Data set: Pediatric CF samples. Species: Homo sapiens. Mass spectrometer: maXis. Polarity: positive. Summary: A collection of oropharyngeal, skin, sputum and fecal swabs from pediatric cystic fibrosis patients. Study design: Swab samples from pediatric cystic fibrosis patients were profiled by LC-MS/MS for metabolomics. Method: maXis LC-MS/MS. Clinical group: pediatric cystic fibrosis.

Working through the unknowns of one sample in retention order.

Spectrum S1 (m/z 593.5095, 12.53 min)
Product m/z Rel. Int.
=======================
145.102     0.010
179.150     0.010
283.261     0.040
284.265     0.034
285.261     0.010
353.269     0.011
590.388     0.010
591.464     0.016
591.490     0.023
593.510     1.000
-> Ion formula probably C35H70NaO5+. Another ion of the same compound would help confirm this.

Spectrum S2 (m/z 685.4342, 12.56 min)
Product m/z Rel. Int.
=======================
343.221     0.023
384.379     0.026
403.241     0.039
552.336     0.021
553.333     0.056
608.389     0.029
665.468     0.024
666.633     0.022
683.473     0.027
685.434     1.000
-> Ion formula probably C42H63NaO4P+. Another ion of the same compound would help confirm this.

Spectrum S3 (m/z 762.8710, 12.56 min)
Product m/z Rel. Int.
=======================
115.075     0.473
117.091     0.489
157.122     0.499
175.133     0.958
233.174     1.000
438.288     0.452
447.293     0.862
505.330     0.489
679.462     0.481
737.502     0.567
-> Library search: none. No formula scored well. Fragments with one fitting formula: 157.122 C9H17O2+, 117.091 C6H13O2+.

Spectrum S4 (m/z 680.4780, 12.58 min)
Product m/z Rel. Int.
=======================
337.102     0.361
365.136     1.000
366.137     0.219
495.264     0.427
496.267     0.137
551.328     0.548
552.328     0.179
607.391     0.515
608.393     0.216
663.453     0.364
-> Ion formula probably C42H67NO4P+. A better scan would help confirm this.

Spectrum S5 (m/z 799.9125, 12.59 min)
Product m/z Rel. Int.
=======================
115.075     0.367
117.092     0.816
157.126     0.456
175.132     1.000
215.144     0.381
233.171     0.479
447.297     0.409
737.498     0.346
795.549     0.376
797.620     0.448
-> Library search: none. No formula scored well. Fragments with one fitting formula: 115.075 C6H11O2+.

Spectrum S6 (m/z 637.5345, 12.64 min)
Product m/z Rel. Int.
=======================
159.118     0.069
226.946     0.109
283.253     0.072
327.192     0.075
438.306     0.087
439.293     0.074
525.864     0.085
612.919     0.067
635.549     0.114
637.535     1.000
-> Ion formula probably C39H73O6+. A better scan would help confirm this.

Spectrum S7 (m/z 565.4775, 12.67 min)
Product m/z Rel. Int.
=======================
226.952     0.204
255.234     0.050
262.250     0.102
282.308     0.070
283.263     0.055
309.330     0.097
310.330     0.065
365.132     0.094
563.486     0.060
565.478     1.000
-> Ion formula probably C33H66NaO5+. Another ion of the same compound would help confirm this.

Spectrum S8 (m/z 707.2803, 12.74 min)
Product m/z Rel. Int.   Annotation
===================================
269.246     0.059       C17H33O2+
283.266     0.117
365.133     1.000       C29H17+
366.138     0.169
495.259     0.062
551.325     0.069
607.394     0.120
608.389     0.071
663.452     0.171
664.453     0.061
-> Ion formula probably C40H44NaO10+. Confidence 0.60.

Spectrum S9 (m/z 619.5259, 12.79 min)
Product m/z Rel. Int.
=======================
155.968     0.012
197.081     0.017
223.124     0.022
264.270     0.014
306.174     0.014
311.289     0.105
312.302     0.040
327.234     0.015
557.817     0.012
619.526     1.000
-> Ion formula probably C39H71O5+.

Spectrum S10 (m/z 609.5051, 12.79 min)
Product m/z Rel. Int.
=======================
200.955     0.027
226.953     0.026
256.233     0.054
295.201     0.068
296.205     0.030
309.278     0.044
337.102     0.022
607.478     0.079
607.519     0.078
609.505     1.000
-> Ion formula probably C37H69O6+. A better scan would help confirm this.

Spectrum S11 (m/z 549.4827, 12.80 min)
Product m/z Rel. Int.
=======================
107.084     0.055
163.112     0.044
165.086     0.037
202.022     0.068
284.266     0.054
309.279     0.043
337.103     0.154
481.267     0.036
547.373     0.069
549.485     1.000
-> Ion formula probably C33H66NaO4+. Another ion of the same compound would help confirm this.

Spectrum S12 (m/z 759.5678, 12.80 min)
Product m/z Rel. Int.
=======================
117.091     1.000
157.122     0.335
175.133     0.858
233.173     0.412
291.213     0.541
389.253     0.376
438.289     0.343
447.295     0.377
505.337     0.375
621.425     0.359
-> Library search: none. No formula scored well. Fragments with one fitting formula: 157.122 C9H17O2+, 117.091 C6H13O2+.

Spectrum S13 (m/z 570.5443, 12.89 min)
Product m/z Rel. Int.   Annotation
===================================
225.060     0.098
255.231     0.081       C16H31O2+
265.252     0.082       C18H33O+
283.317     0.078
287.189     0.081
309.278     1.000       C20H37O2+
309.360     0.087
310.283     0.256
311.301     0.198
478.531     0.080       C33H68N+ (C2H4O4 lost)
-> Ion formula probably C35H72NO4+. Confidence 0.73.

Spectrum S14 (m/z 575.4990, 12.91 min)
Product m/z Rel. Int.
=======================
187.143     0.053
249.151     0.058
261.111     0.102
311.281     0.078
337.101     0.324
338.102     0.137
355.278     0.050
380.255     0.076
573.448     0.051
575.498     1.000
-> Ion formula probably C35H68NaO4+. Another ion of the same compound would help confirm this.

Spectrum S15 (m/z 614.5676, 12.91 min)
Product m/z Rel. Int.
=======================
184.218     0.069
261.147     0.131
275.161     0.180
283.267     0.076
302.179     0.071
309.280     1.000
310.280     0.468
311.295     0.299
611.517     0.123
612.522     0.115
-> Ion formula probably C37H76NO5+. A better scan would help confirm this.

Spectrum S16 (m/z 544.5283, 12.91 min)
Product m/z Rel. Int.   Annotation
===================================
87.975      0.097
149.019     0.088
180.188     0.086
183.212     0.074
217.157     0.093
255.229     0.256
283.262     1.000       C18H35O2+
284.275     0.087
337.105     0.101
541.862     0.099
-> Likely formula C33H66O4 ([M+NH4]+, ion C33H70NO4+). A better scan would help confirm this. Confidence 0.73.

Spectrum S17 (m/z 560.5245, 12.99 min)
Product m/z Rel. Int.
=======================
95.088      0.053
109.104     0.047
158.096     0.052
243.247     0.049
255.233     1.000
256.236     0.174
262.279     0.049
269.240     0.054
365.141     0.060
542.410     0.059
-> The ion is C33H70NO5+. A better scan would help confirm this.

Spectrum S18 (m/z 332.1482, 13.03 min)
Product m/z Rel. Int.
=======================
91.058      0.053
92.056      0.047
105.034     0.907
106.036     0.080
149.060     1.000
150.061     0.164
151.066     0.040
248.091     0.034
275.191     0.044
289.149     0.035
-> The ion is C18H22NO5+. A better scan would help confirm this.

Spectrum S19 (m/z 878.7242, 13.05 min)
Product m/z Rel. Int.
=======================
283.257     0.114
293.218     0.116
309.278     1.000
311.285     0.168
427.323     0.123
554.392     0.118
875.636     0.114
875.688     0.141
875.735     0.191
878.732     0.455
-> Ion formula probably C56H96NO6+. A better scan would help confirm this.

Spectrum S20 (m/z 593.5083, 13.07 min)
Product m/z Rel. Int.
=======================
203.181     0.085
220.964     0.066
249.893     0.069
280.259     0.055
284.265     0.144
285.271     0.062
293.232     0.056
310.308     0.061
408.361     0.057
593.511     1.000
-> Ion formula probably C35H70NaO5+. Another ion of the same compound would help confirm this.

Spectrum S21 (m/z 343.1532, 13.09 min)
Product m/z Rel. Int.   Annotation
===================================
92.056      0.074
105.034     1.000       C7H5O+ benzoyl
106.035     0.074
107.096     0.110
123.117     0.095       C9H15+
137.075     0.071
163.075     0.353       C10H11O2+
174.112     0.084
200.043     0.071
269.172     0.072
-> Likely Di(propylene glycol) dibenzoate, CC(COCC(C)OC(=O)c1ccccc1)OC(=O)c1ccccc1 (C20H22O5, [M+H]+). Confidence 0.81.
Structure candidates for C20H22O5 [M+H]+, most likely first: Di(propylene glycol) dibenzoate, CC(COCC(C)OC(=O)c1ccccc1)OC(=O)c1ccccc1 0.81; 2-(2-benzoyloxypropoxy)propyl benzoate, CC(COC(=O)c1ccccc1)OCC(C)OC(=O)c1ccccc1 0.08; 3-(2-benzoyloxypropoxy)propyl benzoate, CC(COCCCOC(=O)c1ccccc1)OC(=O)c1ccccc1 0.04; not listed 0.07

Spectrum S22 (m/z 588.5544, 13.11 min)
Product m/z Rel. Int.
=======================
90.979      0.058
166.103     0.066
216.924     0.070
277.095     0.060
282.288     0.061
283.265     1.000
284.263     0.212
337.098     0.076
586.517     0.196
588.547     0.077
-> Ion formula probably C35H74NO5+. A better scan would help confirm this.

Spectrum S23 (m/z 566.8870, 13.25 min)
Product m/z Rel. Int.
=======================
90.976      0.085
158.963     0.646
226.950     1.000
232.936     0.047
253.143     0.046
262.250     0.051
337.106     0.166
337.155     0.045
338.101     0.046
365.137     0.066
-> Likely inorganic or metal-containing ion. Confidence 0.80.

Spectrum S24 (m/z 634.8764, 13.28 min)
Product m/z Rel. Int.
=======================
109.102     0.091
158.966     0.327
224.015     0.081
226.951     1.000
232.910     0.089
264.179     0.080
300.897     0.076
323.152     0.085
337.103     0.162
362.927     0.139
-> Likely inorganic or metal-containing ion. A better scan would help confirm this. Confidence 0.78.

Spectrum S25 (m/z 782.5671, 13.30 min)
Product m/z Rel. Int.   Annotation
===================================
146.982     0.281
184.072     1.000       C5H15NO4P+
226.951     0.229
306.893     0.170
374.882     0.119
430.919     0.115
597.486     0.140
599.503     0.168       C39H67O4+
780.556     0.354
782.571     0.189       C44H81NO8P+ (precursor)
-> Likely formula C44H80NO8P ([M+H]+, ion C44H81NO8P+). Class: Glycerophospholipids. Confidence 0.75.

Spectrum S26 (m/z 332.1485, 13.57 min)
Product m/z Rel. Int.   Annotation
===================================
105.034     0.874       C7H5O+ benzoyl
106.036     0.056
149.060     1.000       C9H9O2+
150.063     0.109
-> Best structure, with high confidence: Diethylene glycol dibenzoate, O=C(OCCOCCOC(=O)c1ccccc1)c1ccccc1 (C18H18O5, [M+NH4]+). Class: Benzene and substituted derivatives. A better scan would help confirm this. Confidence 0.91.
Structure candidates for C18H18O5 [M+NH4]+, most likely first: Diethylene glycol dibenzoate, O=C(OCCOCCOC(=O)c1ccccc1)c1ccccc1 0.91; not listed 0.09

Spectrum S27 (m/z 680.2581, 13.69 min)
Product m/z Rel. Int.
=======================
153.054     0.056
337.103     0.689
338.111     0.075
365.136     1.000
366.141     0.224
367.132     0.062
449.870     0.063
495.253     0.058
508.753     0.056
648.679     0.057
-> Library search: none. No formula scored well. Fragments with one fitting formula: 153.054 C8H9O3+.

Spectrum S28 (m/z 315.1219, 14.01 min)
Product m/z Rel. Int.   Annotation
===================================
105.034     1.000       C7H5O+
106.037     0.176
149.061     0.810
150.064     0.096
-> Ion formula probably C18H19O5+. Another ion of the same compound would help confirm this. Confidence 0.62.
